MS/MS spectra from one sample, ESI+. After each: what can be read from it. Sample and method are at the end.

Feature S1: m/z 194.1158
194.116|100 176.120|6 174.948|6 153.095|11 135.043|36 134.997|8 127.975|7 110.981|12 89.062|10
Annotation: Tentative composition C11H16NO2+. A better scan would help confirm this. RT = 10.3 min

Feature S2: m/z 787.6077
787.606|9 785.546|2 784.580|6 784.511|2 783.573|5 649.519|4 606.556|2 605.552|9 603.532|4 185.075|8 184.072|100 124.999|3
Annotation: Tentative composition C44H85NO8P+. What was isolated is the M+1 isotope of that ion. RT = 10.6 min

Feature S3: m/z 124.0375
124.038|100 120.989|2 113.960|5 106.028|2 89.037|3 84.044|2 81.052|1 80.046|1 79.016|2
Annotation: Precursor loses H2O to 106.028, CH3NO to 79.016. No confident formula. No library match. RT = 9.9 min

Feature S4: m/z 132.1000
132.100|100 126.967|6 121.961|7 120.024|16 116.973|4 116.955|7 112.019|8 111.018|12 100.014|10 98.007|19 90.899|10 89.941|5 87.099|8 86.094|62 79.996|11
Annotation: Precursor loses CH2O2 to 86.094. No confident formula. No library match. RT = 9.7 min

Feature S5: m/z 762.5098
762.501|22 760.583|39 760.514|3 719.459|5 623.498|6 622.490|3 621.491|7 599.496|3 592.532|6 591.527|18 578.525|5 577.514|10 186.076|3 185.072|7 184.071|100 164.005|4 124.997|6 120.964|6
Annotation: Tentative composition C41H74NNaO8P+. A better scan would help confirm this. RT = 10.6 min.
Annotated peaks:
  762.501 precursor
  719.459 C39H69NaO8P+ loss of C2H5N

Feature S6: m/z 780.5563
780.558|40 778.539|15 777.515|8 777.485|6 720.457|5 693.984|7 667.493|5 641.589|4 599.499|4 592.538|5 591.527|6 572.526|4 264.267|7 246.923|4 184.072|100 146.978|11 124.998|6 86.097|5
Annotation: Ion C44H79NO8P+, likely [M+H]+ of C44H78NO8P; structure open. Likely class: Glycerophospholipids. RT = 10.0 min.
Annotated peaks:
  780.558 precursor
  641.589 C43H77O3+ loss of CH2NO5P
  572.526 C34H70NO5+
  264.267 C18H34N+
  184.072 C5H15NO4P+
  86.097 C5H12N+

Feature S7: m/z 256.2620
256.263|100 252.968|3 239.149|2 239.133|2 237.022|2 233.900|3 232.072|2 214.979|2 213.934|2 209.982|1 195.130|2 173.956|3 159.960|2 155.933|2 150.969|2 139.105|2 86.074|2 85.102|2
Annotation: Tentative composition C16H34NO+. A better scan would help confirm this. RT = 10.1 min

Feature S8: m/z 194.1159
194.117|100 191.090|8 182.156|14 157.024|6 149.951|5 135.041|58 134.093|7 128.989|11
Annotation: Tentative composition C11H16NO2+. A better scan would help confirm this. RT = 10.3 min

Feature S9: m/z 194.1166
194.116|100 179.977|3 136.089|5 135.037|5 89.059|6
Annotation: Tentative composition C11H16NO2+. RT = 10.6 min

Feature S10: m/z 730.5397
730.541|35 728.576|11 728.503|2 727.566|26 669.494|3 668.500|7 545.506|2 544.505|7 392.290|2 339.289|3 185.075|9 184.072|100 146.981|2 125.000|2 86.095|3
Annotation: Ion C40H77NO8P+, likely [M+H]+ of C40H76NO8P; structure open. Likely class: Glycerophospholipids. RT = 10.8 min.
Annotated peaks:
  730.541 precursor
  668.500 C38H71NO6P+ loss of C2H6O2
  184.072 C5H15NO4P+

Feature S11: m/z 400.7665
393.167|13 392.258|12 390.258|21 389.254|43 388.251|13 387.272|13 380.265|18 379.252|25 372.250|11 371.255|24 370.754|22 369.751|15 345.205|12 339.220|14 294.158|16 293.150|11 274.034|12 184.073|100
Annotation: Precursor loses CH2O to 370.754. No confident formula. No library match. RT = 9.7 min

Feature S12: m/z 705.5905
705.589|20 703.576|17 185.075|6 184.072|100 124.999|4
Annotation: The ion is C39H82N2O6P+. Likely class: Sphingolipids. RT = 10.7 min.
Annotated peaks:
  705.589 precursor
  184.072 C5H15NO4P+

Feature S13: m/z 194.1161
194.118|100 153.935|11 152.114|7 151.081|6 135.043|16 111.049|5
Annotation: Tentative composition C11H16NO2+. A better scan would help confirm this. RT = 10.8 min

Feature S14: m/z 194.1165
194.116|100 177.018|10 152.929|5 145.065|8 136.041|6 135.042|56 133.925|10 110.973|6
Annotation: Tentative composition C11H16NO2+. A better scan would help confirm this. RT = 10.4 min

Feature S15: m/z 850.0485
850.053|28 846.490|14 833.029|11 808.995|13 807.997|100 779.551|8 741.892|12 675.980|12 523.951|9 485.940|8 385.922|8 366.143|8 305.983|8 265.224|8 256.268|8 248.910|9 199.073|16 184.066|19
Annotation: Precursor loses C3H6 to 807.997. No confident formula. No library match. RT = 9.9 min

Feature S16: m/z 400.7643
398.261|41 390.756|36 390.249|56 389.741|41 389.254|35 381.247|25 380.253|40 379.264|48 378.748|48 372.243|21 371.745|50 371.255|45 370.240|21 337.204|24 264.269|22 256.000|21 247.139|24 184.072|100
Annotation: No confident formula. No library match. RT = 9.8 min

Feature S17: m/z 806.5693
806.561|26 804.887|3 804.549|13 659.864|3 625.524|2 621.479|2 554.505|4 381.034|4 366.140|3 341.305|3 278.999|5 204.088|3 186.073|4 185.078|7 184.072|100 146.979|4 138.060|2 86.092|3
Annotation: Ion C46H81NO8P+, likely [M+H]+ of C46H80NO8P; structure open. Likely class: Glycerophospholipids. RT = 10.4 min.
Annotated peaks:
  806.561 precursor
  184.072 C5H15NO4P+

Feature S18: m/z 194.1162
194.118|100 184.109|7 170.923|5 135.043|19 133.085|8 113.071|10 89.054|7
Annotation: Tentative composition C11H16NO2+. A better scan would help confirm this. RT = 10.4 min

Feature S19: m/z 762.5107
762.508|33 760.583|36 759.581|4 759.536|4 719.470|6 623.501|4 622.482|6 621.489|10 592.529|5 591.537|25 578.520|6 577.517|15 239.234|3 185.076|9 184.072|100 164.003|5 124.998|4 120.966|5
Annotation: Tentative composition C41H74NNaO8P+. A better scan would help confirm this. RT = 10.6 min.
Annotated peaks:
  762.508 precursor
  591.537 C38H71O4+ loss of C3H3NNaO4P

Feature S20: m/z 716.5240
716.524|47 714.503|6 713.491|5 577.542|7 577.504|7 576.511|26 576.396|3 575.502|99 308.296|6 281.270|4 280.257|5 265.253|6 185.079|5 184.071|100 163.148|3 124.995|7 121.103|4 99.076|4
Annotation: The ion is C39H75NO8P+. Likely class: Glycerophospholipids. RT = 10.9 min.
Annotated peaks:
  716.524 precursor
  576.511 C33H71NO4P+ loss of C6H4O4
  575.502 C37H67O4+ loss of C2H8NO4P
  308.296 C20H38NO+
  265.253 C18H33O+
  185.079 C9H13O4+

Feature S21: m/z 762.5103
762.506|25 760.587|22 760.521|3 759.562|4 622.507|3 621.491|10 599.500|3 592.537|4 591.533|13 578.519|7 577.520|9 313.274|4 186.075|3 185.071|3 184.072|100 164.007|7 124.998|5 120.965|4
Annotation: Tentative composition C41H74NNaO8P+. A better scan would help confirm this. RT = 10.6 min.
Annotated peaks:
  762.506 precursor
  577.520 C37H69O4+ loss of C4H5NNaO4P

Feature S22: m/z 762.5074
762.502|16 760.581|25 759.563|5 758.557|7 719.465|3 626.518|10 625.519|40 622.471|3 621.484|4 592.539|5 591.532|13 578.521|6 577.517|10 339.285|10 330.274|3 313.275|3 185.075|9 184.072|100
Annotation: The ion is C43H73NO8P+. Likely class: Glycerophospholipids. A better scan would help confirm this. RT = 10.9 min.
Annotated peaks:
  762.502 precursor
  625.519 C41H69O4+ loss of C2H4NO4P
  577.517 C37H69O4+ loss of C6H4NO4P
  184.072 C5H15NO4P+

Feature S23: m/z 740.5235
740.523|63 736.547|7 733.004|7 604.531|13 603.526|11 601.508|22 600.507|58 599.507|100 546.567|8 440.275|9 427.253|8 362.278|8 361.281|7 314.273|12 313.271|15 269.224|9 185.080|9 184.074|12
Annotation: The ion is C41H75NO8P+. Likely class: Glycerophospholipids. RT = 10.2 min.
Annotated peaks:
  740.523 precursor
  604.531 C38H70NO4+ loss of C3H5O4P
  600.507 C35H71NO4P+ loss of C6H4O4
  440.275 C20H43NO7P+
  313.271 C19H37O3+
  269.224 C20H29+
  185.080 C9H13O4+
  184.074 C5H15NO4P+

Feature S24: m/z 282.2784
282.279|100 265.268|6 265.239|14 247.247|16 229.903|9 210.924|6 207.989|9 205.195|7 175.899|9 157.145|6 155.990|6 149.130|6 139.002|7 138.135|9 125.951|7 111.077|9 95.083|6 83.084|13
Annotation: Ion C18H36NO+, likely [M+H]+ of C18H35NO; structure open. RT = 10.3 min

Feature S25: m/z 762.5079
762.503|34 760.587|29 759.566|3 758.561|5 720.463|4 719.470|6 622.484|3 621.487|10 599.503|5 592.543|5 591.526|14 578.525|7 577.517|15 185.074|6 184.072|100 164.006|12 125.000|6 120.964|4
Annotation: Tentative composition C41H74NNaO8P+. A better scan would help confirm this. RT = 10.6 min.
Annotated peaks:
  762.503 precursor
  592.543 C39H71NNaO+ loss of C2H3O7P

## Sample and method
MS platform: maXis
Run type: blank
Title: CalTech murine model autism study
Tags: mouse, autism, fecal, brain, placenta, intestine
